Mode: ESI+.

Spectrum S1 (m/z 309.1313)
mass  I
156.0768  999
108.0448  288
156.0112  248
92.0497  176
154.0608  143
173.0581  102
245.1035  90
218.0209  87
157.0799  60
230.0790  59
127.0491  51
Low-mass fragments fit 108.0448 C6H6NO+, 92.0497 C6H6N+. RT 267 s.

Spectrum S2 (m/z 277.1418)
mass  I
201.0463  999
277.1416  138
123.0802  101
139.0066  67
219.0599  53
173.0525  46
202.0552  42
The ion is C14H22NaO4+. This ion alone may not settle the call. Much of the strong signal is not assigned to this ion. RT 331 s.

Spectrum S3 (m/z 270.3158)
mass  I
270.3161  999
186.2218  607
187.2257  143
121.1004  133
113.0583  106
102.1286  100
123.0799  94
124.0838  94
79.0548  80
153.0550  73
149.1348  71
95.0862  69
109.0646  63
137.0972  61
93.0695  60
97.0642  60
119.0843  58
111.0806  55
The ion is C18H40N+. RT 391 s.

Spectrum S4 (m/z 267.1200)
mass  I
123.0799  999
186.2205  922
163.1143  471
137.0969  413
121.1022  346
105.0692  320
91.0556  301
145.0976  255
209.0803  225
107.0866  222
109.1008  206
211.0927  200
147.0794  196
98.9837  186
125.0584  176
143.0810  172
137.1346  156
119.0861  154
Low-mass fragments fit 143.0810 C6H11N2O2+, 121.1022 C9H13+, 109.1008 C8H13+, 105.0692 C8H9+. RT 409 s.

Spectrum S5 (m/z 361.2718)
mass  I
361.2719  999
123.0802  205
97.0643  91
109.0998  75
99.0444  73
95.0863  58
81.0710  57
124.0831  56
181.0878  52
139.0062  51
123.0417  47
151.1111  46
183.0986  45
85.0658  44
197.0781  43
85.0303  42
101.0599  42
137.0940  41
Low-mass fragments fit 95.0863 C7H11+, 85.0658 C5H9O+. RT 467 s.

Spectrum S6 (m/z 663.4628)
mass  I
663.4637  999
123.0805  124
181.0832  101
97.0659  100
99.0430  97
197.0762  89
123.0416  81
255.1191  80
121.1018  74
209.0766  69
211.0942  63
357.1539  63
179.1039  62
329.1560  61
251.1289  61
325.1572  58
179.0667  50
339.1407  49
Low-mass fragments fit 121.1018 C9H13+, 97.0659 C6H9O+. RT 481 s.

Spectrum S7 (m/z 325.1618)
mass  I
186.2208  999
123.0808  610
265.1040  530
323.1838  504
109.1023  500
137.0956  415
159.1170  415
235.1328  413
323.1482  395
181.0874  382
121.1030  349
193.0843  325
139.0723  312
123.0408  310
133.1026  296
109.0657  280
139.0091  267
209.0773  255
Low-mass fragments fit 159.1170 C12H15+, 109.0657 C7H9O+. RT 487 s.

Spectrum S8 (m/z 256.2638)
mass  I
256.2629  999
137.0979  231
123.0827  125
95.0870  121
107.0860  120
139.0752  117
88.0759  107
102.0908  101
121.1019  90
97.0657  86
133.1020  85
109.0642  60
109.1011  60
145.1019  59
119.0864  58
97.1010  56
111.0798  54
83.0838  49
The ion is C16H34NO+. RT 496 s.

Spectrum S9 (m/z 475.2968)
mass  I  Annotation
307.1093  999  C16H20O4P+
251.0475  724
363.1714  635  C20H28O4P+
364.1742  196
308.1134  177
252.0508  138
123.0417  104
197.0798  95
209.0787  91
123.0790  90
473.3332  85
181.0833  83
109.0651  77  C7H9O+
137.0963  76
473.3601  69
137.0567  58
111.0804  57  C7H11O+
113.0597  57
Likely formula C28H43O4P ([M+H]+, ion C28H44O4P+). Estimated probability 0.87. RT 505 s.
Ranked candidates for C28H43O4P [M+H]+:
- bis(2,4-ditert-butylphenyl) hydrogen phosphate, CC(C)(C)c1ccc(OP(=O)(O)Oc2ccc(C(C)(C)C)cc2C(C)(C)C)c(C(C)(C)C)c1, p=0.44
- bis(2,6-ditert-butylphenyl) hydrogen phosphate, CC(C)(C)c1cccc(C(C)(C)C)c1OP(=O)(O)Oc1c(C(C)(C)C)cccc1C(C)(C)C, p=0.07
- bis(4-tert-butylphenyl) 2-ethylhexyl phosphate, CCCCC(CC)COP(=O)(Oc1ccc(C(C)(C)C)cc1)Oc1ccc(C(C)(C)C)cc1, p=0.04
- CC(C)(C)CC(C)(C)c1ccc(OP(=O)(O)Oc2ccc(C(C)(C)CC(C)(C)C)cc2)cc1, p=0.03
- none of these, p=0.42

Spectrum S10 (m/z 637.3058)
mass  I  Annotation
581.2433  999  C29H43O8P2+ (C4H8 lost)
525.1812  400  C25H35O8P2+
337.0241  387
393.0870  385  C15H23O8P2+
582.2457  275
637.3044  223  precursor
526.1840  113
147.1186  87
469.1190  74  C21H27O8P2+
239.0462  66  C11H12O4P+
394.0895  45
583.2470  43
338.0270  40
Best ion formula, uncertain: C33H51O8P2+. Estimated probability 0.58. RT 523 s.
Ranked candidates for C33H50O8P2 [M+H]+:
- CC(C)(C)c1ccc(OP2(=O)OCC3(CO2)COP(=O)(Oc2ccc(C(C)(C)C)cc2C(C)(C)C)OC3)c(C(C)(C)C)c1, p=0.47
- none of these, p=0.53

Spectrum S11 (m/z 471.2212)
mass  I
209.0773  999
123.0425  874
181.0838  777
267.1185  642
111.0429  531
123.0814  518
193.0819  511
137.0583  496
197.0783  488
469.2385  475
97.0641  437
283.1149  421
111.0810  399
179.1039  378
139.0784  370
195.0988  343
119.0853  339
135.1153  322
Low-mass fragments fit 119.0853 C9H11+, 111.0810 C7H11O+. Ranked ion formulas (unconfirmed): C21H36NaO10+ (score 0.14, explains 86%). RT 553 s.

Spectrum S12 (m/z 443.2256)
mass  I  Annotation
123.0418  999
123.0806  677
181.0826  595
255.1214  559
197.0792  474
97.0649  404  C6H9O+
209.0766  393
137.0966  341
177.0901  332
237.1104  330
137.0560  326
111.0799  276  C7H11O+
443.2224  271  precursor
139.0757  269  C8H11O2+
251.1272  266
165.0512  260  C7H10NaO3+
123.1176  257  C9H15+
369.1878  245  C17H30NaO7+ (C3H6O2 lost)
Likely formula C20H36O9 ([M+Na]+, ion C20H36NaO9+). Estimated probability 0.70. RT 554 s.

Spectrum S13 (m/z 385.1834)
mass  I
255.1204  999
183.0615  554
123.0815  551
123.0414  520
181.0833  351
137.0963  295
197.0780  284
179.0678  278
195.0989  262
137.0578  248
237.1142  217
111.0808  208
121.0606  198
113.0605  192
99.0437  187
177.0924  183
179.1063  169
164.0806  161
Low-mass fragments fit 113.0605 C6H9O2+. RT 563 s.

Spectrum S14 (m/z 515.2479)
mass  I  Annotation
123.0418  999
255.1195  880
197.0784  839
181.0847  833
123.0807  728
512.5013  626
195.1020  620
237.1102  614
267.1220  576
137.0581  575
209.0775  524
311.1460  518  C14H24NaO6+
179.1055  494
256.2633  462
193.0854  458
223.0941  455
283.2647  448  C18H35O2+
139.0755  437  C8H11O2+
Best ion formula, uncertain: C23H40NaO11+. This scan alone may not settle the call. Estimated probability 0.73. RT 567 s.

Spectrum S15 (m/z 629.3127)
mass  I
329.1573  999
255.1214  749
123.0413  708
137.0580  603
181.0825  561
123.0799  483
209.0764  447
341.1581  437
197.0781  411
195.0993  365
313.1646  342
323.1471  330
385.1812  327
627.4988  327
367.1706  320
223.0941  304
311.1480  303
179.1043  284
Not annotated. RT 574 s.

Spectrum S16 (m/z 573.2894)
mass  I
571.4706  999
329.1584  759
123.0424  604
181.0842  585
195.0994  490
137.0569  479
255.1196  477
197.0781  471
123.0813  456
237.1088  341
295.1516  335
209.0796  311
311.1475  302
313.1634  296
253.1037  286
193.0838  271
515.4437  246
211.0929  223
No annotation. RT 583 s.

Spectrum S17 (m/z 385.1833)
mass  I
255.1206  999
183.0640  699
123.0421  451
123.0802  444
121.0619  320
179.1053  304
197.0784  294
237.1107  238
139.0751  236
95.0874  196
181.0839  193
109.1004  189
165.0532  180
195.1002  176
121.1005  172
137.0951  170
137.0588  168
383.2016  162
Low-mass fragments fit 121.1005 C9H13+. Ranked ion formulas (unconfirmed): C17H30NaO8+ (score 0.13, explains 92%). RT 594 s.

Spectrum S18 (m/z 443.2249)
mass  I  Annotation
123.0415  999
123.0814  639
237.1101  503
181.0845  467
255.1177  447
223.0929  365
137.0577  358
237.1462  330  C12H22NaO3+
209.0789  325
197.0794  321
121.1016  278  C9H13+
183.0648  269
109.0997  251
165.0536  240  C9H9O3+
443.2279  221  precursor
109.0646  216  C7H9O+
195.1006  215
193.0834  213
Best ion formula, uncertain: C20H36NaO9+. This scan alone may not settle the call. Estimated probability 0.66. RT 601 s.

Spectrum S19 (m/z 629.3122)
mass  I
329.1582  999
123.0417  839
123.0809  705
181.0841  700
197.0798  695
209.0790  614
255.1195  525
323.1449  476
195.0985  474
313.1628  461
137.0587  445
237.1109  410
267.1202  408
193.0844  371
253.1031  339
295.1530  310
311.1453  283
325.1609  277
Ranked ion formulas (unconfirmed): C29H50NaO13+ (score 0.10, explains 96%). RT 601 s.

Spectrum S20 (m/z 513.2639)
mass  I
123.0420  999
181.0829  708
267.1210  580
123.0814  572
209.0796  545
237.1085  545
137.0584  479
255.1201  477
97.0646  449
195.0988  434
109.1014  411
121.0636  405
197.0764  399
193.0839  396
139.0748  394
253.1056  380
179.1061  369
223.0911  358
Low-mass fragments fit 109.1014 C8H13+. RT 613 s.

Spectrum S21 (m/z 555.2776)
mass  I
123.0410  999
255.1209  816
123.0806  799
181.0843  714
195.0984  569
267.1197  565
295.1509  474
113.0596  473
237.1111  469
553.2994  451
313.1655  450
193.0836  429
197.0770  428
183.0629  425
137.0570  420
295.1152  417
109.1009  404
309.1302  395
Low-mass fragments fit 109.1009 C8H13+. Ranked ion formulas (unconfirmed): C26H44NaO11+ (score 0.13, explains 95%). RT 618 s.

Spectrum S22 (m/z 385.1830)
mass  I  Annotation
255.1210  999
123.0803  770
123.0411  691
183.0634  615
179.1046  349  C9H16NaO2+
121.0624  329  C6H10NaO+
181.0827  328
139.0747  312  C8H11O2+
109.1003  304  C8H13+
137.0962  300
109.0658  295  C7H9O+
121.1004  285  C9H13+
137.0578  277
97.0649  266  C6H9O+
113.0599  241  C6H9O2+
125.0961  238  C8H13O+
195.1022  220
107.0861  209  C8H11+
Likely formula C17H30O8 ([M+Na]+, ion C17H30NaO8+). This scan alone may not settle the call. Estimated probability 0.70. RT 626 s.

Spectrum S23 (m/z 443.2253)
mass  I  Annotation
123.0808  999
237.1090  451
255.1213  433
123.0418  410
124.0850  364
139.0763  359  C8H11O2+
121.1016  354  C9H13+
181.0844  350
109.1005  329  C8H13+
137.0964  304
195.0999  288
97.0659  254
179.1072  254  C11H15O2+
443.2243  247  precursor
183.0649  225
251.1222  220
193.0831  218
209.0774  216
Best ion formula, uncertain: C20H36NaO9+. This scan alone may not settle the call. Estimated probability 0.72. RT 639 s.

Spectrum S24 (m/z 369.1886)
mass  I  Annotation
123.0815  999
237.1105  510
209.0785  472
137.0971  453
123.0419  399
109.1012  375  C8H13+
179.1052  375  C9H16NaO2+
181.0832  338
179.0695  302
183.0627  254
111.0790  248  C5H12NaO+
139.0732  232  C6H12NaO2+
123.1185  218
109.0654  217  C7H9O+
121.1005  205  C9H13+
223.0940  199
133.1015  192  C10H13+
107.0836  189
Likely formula C17H30O7 ([M+Na]+, ion C17H30NaO7+). This scan alone may not settle the call. Estimated probability 0.72. RT 644 s.

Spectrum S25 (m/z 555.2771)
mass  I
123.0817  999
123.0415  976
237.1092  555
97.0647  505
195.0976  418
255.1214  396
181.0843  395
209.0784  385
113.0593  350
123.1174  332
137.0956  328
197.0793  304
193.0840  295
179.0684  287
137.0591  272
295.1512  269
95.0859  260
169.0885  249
Low-mass fragments fit 123.1174 C9H15+, 95.0859 C7H11+. RT 646 s.

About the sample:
Acquired on: maXis
Method: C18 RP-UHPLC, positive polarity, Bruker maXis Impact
Run type: blank
Data set: CIAO C18-LC-MS/MS Positive Polarity
